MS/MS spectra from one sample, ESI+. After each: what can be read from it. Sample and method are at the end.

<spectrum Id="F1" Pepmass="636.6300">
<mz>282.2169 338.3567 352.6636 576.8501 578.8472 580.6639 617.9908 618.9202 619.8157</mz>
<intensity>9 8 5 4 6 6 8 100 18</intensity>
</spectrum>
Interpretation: Composition C41H82NO3+; not identified further. This scan alone may not settle the call. Elutes at 3773 s.

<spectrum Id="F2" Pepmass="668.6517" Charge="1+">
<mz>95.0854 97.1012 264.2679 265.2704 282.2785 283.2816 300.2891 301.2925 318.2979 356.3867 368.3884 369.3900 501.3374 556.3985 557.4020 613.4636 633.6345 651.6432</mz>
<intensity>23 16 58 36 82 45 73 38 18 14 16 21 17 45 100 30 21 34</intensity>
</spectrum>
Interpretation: Composition C42H86NO4+; not identified further. Much of the strong signal is not assigned to this ion. Elutes at 3780 s.

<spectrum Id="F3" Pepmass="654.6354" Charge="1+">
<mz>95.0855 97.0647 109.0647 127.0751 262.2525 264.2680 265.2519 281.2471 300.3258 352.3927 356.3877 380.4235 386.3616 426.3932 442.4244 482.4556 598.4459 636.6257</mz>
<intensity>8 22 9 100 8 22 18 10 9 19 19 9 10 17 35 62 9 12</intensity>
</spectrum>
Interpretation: Tentatively the lipid Cer 41:0;O3 (C41H83NO4, [M+H]+). Elutes at 3784 s.
Fragment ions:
636.6257 C41H82NO3+
482.4556 C30H60NO3+
442.4244 C27H56NO3+
426.3932 C26H52NO3+
386.3616 C23H48NO3+
380.4235 C26H54N+
356.3877 C23H50NO+
352.3927 C24H50N+
300.3258 C19H42NO+
281.2471 C18H33O2+
265.2519 C18H33O+
264.2680 C18H34N+
262.2525 C18H32N+
127.0751 C7H11O2+
109.0647 C7H9O+
97.0647 C6H9O+
95.0855 C7H11+

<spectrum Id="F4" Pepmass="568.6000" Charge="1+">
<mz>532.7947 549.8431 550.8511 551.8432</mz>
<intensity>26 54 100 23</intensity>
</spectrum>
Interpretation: Ion formula probably C37H78NO2+. Elutes at 3789 s.

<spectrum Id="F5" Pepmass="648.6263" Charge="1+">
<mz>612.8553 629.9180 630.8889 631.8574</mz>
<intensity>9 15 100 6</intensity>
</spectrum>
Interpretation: Composition C42H82NO3+; not identified further. This scan alone may not settle the call. Elutes at 3793 s.

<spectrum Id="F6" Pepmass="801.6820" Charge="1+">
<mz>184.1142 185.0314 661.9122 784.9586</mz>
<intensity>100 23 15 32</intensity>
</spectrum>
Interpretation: Ion formula probably C46H94N2O6P+. This scan alone may not settle the call. Elutes at 3797 s.

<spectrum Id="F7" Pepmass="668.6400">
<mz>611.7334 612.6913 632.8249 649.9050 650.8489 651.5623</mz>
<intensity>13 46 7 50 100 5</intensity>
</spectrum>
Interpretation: Ion formula probably C42H84NO4+. What was isolated is the M+2 isotope of that ion. Elutes at 3797 s.

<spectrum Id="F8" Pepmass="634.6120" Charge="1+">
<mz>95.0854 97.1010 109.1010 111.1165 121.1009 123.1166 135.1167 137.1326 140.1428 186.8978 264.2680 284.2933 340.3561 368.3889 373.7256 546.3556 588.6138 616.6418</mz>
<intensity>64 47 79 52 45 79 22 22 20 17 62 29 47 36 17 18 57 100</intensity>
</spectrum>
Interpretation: Ion formula probably C41H80NO3+. Elutes at 3799 s.
Fragment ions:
368.3889 C24H50NO+
340.3561 C22H46NO+
284.2933 C18H38NO+
264.2680 C18H34N+
140.1428 C9H18N+
137.1326 C10H17+
135.1167 C10H15+
123.1166 C9H15+
121.1009 C9H13+
111.1165 C8H15+
109.1010 C8H13+
97.1010 C7H13+
95.0854 C7H11+

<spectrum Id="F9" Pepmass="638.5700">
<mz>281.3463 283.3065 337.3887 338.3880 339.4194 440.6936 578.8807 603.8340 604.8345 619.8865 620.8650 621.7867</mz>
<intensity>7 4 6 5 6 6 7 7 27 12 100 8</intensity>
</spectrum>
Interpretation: Ion formula probably C39H76NO5+. This scan alone may not settle the call. Elutes at 3801 s.

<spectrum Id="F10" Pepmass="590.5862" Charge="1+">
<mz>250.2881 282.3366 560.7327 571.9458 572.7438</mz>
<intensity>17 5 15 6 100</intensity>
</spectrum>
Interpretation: Composition C39H76NO2+; not identified further. This scan alone may not settle the call. Much of the strong signal is not assigned to this ion. Elutes at 3804 s.

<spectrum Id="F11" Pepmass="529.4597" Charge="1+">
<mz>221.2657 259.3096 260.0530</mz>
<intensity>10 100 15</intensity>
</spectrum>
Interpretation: Composition C35H61O3+; not identified further. This scan alone may not settle the call. Much of the strong signal is not assigned to this ion. Elutes at 3819 s.

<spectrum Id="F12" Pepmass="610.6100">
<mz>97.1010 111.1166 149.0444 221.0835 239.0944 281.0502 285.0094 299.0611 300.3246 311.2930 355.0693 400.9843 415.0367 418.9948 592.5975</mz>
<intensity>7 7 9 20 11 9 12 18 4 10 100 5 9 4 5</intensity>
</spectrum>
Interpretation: Reads as siloxane background ion. Elutes at 3823 s.

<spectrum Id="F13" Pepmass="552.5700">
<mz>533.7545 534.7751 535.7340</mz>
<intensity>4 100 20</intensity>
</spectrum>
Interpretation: Ion formula probably C36H74NO2+. Elutes at 3825 s.

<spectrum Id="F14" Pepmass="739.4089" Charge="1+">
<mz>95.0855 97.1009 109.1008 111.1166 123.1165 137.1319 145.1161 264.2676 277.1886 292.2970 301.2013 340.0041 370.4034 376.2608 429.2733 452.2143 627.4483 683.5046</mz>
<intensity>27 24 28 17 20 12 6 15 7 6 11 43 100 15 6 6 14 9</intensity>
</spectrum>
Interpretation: Low-mass fragments fit 137.1319 C10H17+, 123.1165 C9H15+, 111.1166 C8H15+, 109.1008 C8H13+, 97.1009 C7H13+, 95.0855 C7H11+. Elutes at 3826 s.

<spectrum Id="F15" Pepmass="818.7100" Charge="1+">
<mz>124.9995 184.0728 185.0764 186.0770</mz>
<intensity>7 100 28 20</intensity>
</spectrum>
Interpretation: Ion formula probably C46H97N3O6P+. This scan alone may not settle the call. Elutes at 3829 s.
Fragment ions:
184.0728 C5H15NO4P+
124.9995 C2H6O4P+

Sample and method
Organism or sample type: Homo sapiens
Mass spectrometer: LTQ Orbitrap Velos
Study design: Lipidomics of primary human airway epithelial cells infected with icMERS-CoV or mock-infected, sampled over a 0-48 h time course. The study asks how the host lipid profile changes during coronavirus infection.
Sample metadata: treatment: mock infection; method: lipidomics LC-MS/MS positive mode, HSS T3 column, LTQ Orbitrap Velos; material: primary human airway epithelial cells; time: 0 h
Dataset: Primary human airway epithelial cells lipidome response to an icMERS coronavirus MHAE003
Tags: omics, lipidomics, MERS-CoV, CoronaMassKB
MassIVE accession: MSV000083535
